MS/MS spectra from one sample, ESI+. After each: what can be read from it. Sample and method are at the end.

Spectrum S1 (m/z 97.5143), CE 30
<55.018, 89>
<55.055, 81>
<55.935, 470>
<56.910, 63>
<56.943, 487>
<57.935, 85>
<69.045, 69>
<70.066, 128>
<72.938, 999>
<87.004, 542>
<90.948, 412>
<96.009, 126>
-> No confident formula. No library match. The spectrum may be mixed. It comes off at 12.1 min.

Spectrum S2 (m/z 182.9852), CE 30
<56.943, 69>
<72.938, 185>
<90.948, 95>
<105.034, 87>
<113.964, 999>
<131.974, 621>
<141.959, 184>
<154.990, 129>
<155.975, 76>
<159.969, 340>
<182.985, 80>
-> Reads as inorganic or metal-containing ion. Estimated probability 0.80. It comes off at 12.2 min.

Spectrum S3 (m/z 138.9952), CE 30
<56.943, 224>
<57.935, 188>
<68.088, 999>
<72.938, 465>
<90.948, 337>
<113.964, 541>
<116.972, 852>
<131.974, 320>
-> Reads as inorganic or metal-containing ion. Estimated probability 0.80. It comes off at 12.2 min.

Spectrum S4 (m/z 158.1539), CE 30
<55.935, 134>
<57.071, 125> (C4H9+)
<72.938, 25>
<76.933, 26>
<88.969, 21>
<102.091, 442> (C5H12NO+ (C4H8 lost))
<112.112, 32> (C7H14N+ (C2H6O lost))
<117.959, 65>
<125.002, 47>
<128.951, 91>
<129.979, 44>
<135.946, 30>
<135.970, 28>
<146.961, 93>
<147.989, 19>
<148.977, 23>
<153.956, 43>
<158.154, 999> (C9H20NO+ (precursor))
-> C9H20NO+; most likely C9H19NO as [M+H]+. No structure assigned. Estimated probability 0.86. It comes off at 12.2 min.
Structure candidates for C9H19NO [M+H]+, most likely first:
  3-methyl-N-(2-methylpropyl)butanamide, CC(C)CNC(=O)CC(C)C 0.06
  N-(2-methylpropyl)pentanamide, CCCCC(=O)NCC(C)C 0.06
  N,N-dibutylformamide, CCCCN(C=O)CCCC 0.05
  other 0.83

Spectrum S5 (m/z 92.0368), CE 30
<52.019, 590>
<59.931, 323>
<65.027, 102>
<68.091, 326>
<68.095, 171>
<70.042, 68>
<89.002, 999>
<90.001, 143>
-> Neutral losses: HCN to 65.027. Small ions: 52.019 C3H2N+. No confident formula. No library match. It comes off at 12.2 min.

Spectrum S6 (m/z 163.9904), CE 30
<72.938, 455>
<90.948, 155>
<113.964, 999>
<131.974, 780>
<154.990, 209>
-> Reads as inorganic or metal-containing ion. Estimated probability 0.80. It comes off at 12.3 min.

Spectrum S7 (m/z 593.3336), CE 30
<59.050, 78> (C3H7O+)
<73.029, 88> (C3H5O2+)
<87.044, 66> (C4H7O2+)
<89.060, 193>
<110.036, 71>
<124.075, 107> (C7H10NO+)
<133.086, 108>
<149.023, 41> (C8H5O3+)
<180.102, 999> (C10H14NO2+)
<181.106, 56>
<184.044, 41>
<193.050, 69> (C10H9O4+)
<206.057, 82>
<301.155, 66> (C17H21N2O3+)
<302.079, 71>
<303.170, 487> (C17H23N2O3+)
<304.174, 53>
<343.165, 65> (C19H23N2O4+)
<344.172, 61>
<468.249, 117> (C26H34N3O5+)
<593.334, 56> (C33H45N4O6+ (precursor))
-> [M+H]+ of C33H44N4O6; best candidate, uncertain: Urobilinogen, CCC1=C(C)C(Cc2[nH]c(Cc3[nH]c(CC4NC(=O)C(C)=C4CC)c(C)c3CCC(=O)O)c(CCC(=O)O)c2C)NC1=O. Likely class: Tetrapyrroles and derivatives. Estimated probability 0.56. It comes off at 12.3 min.
Structure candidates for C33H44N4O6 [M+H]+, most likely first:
  Urobilinogen, CCC1=C(C)C(Cc2[nH]c(Cc3[nH]c(CC4NC(=O)C(C)=C4CC)c(C)c3CCC(=O)O)c(CCC(=O)O)c2C)NC1=O 0.56
  CCC1=C(C)C(Cc2[nH]c(Cc3[nH]c(CC4NC(=O)C(CC)=C4C)c(C)c3CCC(=O)O)c(CCC(=O)O)c2C)NC1=O 0.08
  other 0.36

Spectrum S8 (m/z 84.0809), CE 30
<56.050, 520> (C3H6N+ (C2H4 lost))
<67.055, 58> (C5H7+ (NH3 lost))
<84.081, 999> (C5H10N+ (precursor))
-> C5H10N+; most likely C5H9N as [M+H]+. No structure assigned. Estimated probability 0.74. It comes off at 12.3 min.
Structure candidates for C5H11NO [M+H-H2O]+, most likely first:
  Prolinol, OCC1CCCN1 0.18
  other 0.82

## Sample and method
Acquired on: Thermo Scientific Q Exactive Plus
